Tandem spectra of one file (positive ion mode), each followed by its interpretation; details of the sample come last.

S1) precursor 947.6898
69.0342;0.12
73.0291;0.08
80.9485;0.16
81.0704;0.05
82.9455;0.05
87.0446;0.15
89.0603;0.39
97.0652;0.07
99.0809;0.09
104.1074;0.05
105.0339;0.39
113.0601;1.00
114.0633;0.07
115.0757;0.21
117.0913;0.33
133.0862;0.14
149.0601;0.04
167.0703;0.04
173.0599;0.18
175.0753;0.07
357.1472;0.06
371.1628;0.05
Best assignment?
Fragments with one fitting formula: 117.0913 C6H13O2+, 115.0757 C6H11O2+, 113.0601 C6H9O2+, 99.0809 C6H11O+, 89.0603 C4H9O2+, 87.0446 C4H7O2+, 73.0291 C3H5O2+, 69.0342 C4H5O+. No formula scored well. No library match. Retention 25.1 min.

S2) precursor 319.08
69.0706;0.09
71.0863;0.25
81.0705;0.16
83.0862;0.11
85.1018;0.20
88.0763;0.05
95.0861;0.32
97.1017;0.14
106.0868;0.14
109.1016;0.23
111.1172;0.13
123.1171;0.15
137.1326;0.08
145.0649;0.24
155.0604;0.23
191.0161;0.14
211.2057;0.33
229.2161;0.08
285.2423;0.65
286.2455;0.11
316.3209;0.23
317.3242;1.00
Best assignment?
Fragments with one fitting formula: 111.1172 C8H15+, 109.1016 C8H13+, 106.0868 C4H12NO2+, 97.1017 C7H13+, 95.0861 C7H11+, 85.1018 C6H13+, 81.0705 C6H9+, 71.0863 C5H11+. No formula scored well. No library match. Retention 25.1 min.

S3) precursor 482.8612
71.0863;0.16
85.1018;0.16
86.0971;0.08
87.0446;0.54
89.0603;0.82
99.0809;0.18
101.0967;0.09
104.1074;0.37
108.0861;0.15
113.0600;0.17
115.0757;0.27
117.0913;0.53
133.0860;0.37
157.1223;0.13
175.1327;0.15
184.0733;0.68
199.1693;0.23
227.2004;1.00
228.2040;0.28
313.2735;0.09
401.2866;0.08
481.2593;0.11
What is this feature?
Fragments with one fitting formula: 117.0913 C6H13O2+, 115.0757 C6H11O2+, 113.0600 C6H9O2+, 104.1074 C5H14NO+, 99.0809 C6H11O+, 89.0603 C4H9O2+, 87.0446 C4H7O2+, 71.0863 C5H11+. No formula scored well. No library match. Retention 25.1 min.

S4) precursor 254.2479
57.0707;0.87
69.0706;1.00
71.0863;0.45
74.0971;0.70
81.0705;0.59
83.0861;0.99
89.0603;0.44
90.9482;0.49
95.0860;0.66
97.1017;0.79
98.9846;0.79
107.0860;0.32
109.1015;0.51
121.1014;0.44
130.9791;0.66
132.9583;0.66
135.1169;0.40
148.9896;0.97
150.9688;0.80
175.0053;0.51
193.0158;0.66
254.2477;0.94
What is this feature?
Fragments with one fitting formula: 109.1015 C8H13+, 97.1017 C7H13+, 95.0860 C7H11+, 83.0861 C6H11+, 81.0705 C6H9+, 74.0971 C4H12N+, 69.0706 C5H9+, 57.0707 C4H9+. No formula scored well. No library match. Retention 25.1 min.

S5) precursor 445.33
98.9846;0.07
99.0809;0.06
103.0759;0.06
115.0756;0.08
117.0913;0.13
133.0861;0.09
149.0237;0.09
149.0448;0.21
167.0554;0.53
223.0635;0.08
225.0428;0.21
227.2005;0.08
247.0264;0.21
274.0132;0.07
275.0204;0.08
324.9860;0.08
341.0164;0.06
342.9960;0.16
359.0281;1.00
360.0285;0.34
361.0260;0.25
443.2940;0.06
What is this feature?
Likely siloxane background ion. Retention 25.1 min.

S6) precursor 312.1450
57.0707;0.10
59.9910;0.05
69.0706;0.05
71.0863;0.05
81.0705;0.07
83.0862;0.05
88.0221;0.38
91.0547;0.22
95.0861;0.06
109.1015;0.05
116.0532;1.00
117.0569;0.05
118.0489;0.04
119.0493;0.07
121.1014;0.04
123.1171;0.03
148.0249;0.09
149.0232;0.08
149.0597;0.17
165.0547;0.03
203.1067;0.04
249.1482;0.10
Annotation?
Fragments with one fitting formula: 109.1015 C8H13+, 95.0861 C7H11+, 91.0547 C7H7+, 81.0705 C6H9+, 71.0863 C5H11+, 69.0706 C5H9+, 57.0707 C4H9+. No formula scored well. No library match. Retention 25.1 min.

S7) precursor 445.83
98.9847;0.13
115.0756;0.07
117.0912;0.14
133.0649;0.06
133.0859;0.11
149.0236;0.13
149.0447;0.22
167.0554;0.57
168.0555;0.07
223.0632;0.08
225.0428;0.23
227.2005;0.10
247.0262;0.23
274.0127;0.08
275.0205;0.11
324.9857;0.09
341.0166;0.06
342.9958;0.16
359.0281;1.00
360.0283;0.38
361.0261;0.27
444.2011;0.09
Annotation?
Likely siloxane background ion. Retention 25.1 min.

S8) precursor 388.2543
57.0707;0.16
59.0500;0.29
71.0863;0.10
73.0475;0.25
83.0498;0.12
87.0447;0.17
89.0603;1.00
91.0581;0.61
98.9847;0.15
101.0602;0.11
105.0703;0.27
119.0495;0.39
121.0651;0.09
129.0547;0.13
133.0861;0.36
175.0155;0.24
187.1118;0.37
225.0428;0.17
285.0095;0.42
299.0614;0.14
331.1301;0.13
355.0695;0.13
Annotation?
Fragments with one fitting formula: 105.0703 C8H9+, 101.0602 C5H9O2+, 89.0603 C4H9O2+, 87.0447 C4H7O2+, 83.0498 C5H7O+, 71.0863 C5H11+, 59.0500 C3H7O+, 57.0707 C4H9+. No formula scored well. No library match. Retention 25.2 min.

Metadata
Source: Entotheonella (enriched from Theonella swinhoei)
MS platform: Q Exactive
Study: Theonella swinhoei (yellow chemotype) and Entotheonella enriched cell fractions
